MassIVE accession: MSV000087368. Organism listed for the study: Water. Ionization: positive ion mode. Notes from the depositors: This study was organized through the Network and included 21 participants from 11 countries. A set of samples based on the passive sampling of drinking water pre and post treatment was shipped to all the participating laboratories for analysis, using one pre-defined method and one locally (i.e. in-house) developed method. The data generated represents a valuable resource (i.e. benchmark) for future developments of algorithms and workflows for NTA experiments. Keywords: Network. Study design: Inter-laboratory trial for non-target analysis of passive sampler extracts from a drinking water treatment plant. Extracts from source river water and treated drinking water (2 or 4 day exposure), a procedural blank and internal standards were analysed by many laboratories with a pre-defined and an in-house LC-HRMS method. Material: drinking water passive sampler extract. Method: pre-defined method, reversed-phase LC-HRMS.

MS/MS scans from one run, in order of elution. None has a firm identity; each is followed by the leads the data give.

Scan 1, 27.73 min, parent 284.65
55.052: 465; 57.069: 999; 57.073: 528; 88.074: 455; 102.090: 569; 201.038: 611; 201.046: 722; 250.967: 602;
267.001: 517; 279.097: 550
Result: No confident match or formula.

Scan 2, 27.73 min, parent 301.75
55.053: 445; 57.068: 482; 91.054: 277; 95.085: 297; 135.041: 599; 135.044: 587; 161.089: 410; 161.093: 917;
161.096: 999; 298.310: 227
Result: Small ions: 95.085 C7H11+, 91.054 C7H7+.

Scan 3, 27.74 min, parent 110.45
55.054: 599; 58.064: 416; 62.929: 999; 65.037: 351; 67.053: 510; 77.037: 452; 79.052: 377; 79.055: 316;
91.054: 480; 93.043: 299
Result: No confident match or formula.

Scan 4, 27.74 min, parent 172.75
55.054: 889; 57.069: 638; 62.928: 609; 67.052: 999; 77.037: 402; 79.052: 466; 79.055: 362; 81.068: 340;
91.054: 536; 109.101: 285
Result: Unknown.

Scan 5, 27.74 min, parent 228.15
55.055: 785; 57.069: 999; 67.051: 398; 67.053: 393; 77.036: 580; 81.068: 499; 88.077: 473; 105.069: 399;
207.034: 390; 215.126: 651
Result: Small ions: 55.055 C4H7+.

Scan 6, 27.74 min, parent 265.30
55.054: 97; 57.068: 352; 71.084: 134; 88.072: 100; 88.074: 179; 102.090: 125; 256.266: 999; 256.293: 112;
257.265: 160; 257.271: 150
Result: Unassigned.

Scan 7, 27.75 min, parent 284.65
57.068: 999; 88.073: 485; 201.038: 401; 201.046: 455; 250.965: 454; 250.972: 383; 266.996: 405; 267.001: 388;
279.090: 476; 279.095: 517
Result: Unassigned.

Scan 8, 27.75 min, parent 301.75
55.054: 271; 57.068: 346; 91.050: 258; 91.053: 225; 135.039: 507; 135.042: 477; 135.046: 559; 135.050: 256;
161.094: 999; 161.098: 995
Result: No annotation.

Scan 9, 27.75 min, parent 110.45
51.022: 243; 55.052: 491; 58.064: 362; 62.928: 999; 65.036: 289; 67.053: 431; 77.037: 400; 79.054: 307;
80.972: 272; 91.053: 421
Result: Not annotated.

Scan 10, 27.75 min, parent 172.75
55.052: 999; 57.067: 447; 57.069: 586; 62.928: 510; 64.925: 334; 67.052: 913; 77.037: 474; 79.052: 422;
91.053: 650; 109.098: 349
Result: No confident match or formula.

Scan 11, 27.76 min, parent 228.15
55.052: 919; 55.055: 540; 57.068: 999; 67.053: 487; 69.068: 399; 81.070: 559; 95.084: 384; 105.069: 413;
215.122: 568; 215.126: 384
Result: Small ions: 81.070 C6H9+, 55.055 C4H7+.

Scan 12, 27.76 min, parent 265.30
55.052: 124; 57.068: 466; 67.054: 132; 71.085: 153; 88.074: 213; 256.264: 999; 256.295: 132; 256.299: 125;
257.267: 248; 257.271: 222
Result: Unassigned.

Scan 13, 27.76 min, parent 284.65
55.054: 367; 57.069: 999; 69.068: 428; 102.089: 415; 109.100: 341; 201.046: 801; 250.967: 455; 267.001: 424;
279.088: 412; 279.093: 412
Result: No annotation.

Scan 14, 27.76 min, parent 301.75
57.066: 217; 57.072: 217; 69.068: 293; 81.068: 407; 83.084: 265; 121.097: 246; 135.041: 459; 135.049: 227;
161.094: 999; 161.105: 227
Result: No annotation.

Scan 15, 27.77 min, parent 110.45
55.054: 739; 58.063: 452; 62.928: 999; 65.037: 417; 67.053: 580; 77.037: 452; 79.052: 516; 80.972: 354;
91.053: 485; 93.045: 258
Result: Unknown.

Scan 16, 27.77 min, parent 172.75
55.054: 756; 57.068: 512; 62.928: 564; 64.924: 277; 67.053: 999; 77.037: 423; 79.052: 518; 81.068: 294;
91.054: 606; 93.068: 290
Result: Unknown.

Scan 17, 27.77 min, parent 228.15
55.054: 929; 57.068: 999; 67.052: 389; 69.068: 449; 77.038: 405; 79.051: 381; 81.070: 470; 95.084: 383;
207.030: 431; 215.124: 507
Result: Small ions: 81.070 C6H9+, 77.038 C6H5+.

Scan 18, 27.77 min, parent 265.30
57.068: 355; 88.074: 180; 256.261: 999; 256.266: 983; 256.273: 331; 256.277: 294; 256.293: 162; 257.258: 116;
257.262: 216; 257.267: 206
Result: Unknown.

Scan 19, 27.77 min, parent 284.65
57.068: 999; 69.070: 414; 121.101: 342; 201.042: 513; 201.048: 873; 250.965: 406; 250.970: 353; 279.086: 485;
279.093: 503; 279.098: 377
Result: Small ions: 69.070 C5H9+.

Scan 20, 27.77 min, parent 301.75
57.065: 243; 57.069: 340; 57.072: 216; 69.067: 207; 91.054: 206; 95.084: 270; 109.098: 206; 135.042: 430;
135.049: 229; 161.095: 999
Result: Small ions: 91.054 C7H7+, 57.069 C4H9+.

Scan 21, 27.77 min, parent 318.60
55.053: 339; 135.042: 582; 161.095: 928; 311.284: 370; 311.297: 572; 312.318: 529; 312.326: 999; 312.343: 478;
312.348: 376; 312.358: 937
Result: Unknown.

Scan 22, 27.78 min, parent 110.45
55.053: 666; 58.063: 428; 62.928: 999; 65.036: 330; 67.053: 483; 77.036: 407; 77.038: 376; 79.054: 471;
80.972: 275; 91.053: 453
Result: No confident match or formula.

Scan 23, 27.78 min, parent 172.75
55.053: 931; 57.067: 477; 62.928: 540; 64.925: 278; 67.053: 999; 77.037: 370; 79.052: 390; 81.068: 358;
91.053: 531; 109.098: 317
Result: Unknown.

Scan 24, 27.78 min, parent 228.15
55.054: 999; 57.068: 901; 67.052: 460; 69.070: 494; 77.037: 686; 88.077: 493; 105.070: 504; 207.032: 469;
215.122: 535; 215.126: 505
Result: Small ions: 105.070 C8H9+, 69.070 C5H9+.

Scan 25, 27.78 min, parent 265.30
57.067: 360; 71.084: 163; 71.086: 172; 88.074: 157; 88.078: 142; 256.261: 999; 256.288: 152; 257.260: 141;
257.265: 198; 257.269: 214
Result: Not annotated.

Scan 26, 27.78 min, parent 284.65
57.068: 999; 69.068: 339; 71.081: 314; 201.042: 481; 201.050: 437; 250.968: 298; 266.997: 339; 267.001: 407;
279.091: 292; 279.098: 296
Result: Unassigned.

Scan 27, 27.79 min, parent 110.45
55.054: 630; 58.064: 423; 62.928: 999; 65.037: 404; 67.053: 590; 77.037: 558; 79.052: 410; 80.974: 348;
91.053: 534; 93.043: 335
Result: No confident match or formula.

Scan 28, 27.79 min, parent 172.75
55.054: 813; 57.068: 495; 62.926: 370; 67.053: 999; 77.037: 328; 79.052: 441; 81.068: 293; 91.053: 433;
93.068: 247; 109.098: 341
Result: No confident match or formula.

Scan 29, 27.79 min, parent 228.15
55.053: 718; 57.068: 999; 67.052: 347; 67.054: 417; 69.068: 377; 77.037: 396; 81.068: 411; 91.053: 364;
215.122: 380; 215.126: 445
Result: Small ions: 67.054 C5H7+.

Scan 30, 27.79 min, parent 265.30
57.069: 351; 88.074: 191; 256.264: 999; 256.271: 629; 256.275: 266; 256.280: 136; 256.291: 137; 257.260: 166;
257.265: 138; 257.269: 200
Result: Small ions: 57.069 C4H9+.
